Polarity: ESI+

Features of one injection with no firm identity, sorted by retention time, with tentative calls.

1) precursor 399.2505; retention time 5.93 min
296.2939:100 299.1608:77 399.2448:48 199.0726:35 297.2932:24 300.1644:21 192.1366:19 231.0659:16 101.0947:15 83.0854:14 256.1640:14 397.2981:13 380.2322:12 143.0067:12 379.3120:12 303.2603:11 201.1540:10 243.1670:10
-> Best ion formula, uncertain: C18H40O7P+.

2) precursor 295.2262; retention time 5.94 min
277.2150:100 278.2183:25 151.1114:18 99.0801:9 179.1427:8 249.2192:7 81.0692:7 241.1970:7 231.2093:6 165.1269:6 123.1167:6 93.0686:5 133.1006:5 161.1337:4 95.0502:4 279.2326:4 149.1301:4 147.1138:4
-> Ion C18H31O3+, likely [M+H]+ of C18H30O3; structure open. This scan alone may not settle the call. (p = 0.84).
Chance of each structure for C18H30O3 [M+H]+: 42% 8-(5-hexylfuran-2-yl)octanoic acid, CCCCCCc1ccc(CCCCCCCC(=O)O)o1; 5% OPC-8, CCC=CCC1C(=O)CCC1CCCCCCCC(=O)O; 53% none of these

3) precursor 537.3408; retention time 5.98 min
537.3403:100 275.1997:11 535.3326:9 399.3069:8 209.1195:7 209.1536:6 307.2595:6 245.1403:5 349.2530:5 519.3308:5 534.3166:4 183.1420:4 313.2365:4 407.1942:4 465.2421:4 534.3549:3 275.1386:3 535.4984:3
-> Best ion formula, uncertain: C30H49O8+. This scan alone may not settle the call.

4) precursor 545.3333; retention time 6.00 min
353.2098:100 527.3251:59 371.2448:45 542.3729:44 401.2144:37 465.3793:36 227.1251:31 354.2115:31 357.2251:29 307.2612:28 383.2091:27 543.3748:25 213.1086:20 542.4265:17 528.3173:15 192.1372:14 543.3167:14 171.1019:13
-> Best ion formula, uncertain: C28H49O10+. This scan alone may not settle the call. Much of the strong signal is not assigned to this ion.

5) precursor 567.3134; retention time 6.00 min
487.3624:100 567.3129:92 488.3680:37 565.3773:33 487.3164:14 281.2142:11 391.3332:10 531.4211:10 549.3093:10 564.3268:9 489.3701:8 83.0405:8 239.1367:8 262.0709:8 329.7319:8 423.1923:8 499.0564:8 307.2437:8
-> Best ion formula, uncertain: C28H48NaO10+. Another ion of the same compound would help confirm this. Much of the strong signal is not assigned to this ion.

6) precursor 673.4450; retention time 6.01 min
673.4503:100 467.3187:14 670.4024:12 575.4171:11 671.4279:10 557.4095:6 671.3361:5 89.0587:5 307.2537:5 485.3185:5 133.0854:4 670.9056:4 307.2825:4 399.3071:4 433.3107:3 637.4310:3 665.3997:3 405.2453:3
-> Fragments with one fitting formula: 133.0854 C6H13O3+, 89.0587 C4H9O2+. Commonly read as 133.0854 (polyethylene glycol unit), 89.0587 (polyethylene glycol unit), though other structures fit.

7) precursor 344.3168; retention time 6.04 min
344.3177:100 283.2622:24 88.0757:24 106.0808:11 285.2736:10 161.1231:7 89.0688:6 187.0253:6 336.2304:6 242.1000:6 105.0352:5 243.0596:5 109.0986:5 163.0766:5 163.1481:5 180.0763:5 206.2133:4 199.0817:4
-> Fragments with one fitting formula: 88.0757 C4H10NO+.

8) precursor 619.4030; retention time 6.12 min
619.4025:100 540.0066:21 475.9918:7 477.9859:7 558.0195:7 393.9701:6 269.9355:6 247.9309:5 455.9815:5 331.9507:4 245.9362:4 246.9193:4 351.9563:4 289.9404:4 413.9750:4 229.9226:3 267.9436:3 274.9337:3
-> Best ion formula, uncertain: C30H60NaO11+. This scan alone may not settle the call.

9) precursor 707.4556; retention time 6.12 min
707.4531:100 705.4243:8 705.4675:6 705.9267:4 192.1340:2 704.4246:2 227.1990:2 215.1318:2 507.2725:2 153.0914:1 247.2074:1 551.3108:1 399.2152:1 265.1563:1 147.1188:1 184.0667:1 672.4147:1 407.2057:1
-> Best ion formula, uncertain: C34H68NaO13+. This scan alone may not settle the call.

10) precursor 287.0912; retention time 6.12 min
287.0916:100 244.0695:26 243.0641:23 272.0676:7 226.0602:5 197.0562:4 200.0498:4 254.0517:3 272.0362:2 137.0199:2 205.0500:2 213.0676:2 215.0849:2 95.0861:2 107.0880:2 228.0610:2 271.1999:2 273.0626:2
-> The ion is C16H15O5+.

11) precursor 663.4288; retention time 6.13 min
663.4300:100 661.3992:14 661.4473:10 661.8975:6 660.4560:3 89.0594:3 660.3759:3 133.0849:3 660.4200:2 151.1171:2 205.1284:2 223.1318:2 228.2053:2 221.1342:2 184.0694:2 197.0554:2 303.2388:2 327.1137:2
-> Best ion formula, uncertain: C32H64NaO12+. Another ion of the same compound would help confirm this.

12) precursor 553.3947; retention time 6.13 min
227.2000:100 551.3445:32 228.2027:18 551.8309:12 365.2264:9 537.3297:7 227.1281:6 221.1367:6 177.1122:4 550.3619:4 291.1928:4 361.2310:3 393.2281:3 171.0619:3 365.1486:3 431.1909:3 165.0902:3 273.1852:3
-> Assigned ions: 227.2000 C14H27O2+, 221.1367 C10H21O5+. Best ion formula, uncertain: C28H57O10+. (p = 0.58).
Chance of each structure for C28H56O10 [M+H]+: 38% CCCCCCCCCCCC(=O)OCCOCCOCCOCCOCCOCCOCCOCCO; 62% none of these

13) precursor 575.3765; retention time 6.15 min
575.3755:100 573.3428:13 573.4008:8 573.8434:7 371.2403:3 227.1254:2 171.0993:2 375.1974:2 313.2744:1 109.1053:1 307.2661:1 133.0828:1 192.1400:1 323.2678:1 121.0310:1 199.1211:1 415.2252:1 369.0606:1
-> Best ion formula, uncertain: C28H56NaO10+. This scan alone may not settle the call.

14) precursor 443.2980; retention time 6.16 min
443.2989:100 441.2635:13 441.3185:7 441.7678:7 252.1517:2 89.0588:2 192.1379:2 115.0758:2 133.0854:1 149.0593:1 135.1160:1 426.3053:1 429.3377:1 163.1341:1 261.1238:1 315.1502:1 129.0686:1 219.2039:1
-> Fragments with one fitting formula: 135.1160 C10H15+, 133.0854 C6H13O3+, 129.0686 C10H9+, 89.0588 C4H9O2+.

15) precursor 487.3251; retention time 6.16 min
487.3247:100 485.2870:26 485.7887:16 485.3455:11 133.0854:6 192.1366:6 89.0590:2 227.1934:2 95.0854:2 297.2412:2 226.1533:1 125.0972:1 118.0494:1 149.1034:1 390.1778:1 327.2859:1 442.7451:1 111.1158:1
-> Best ion formula, uncertain: C24H48NaO8+. Another ion of the same compound would help confirm this.
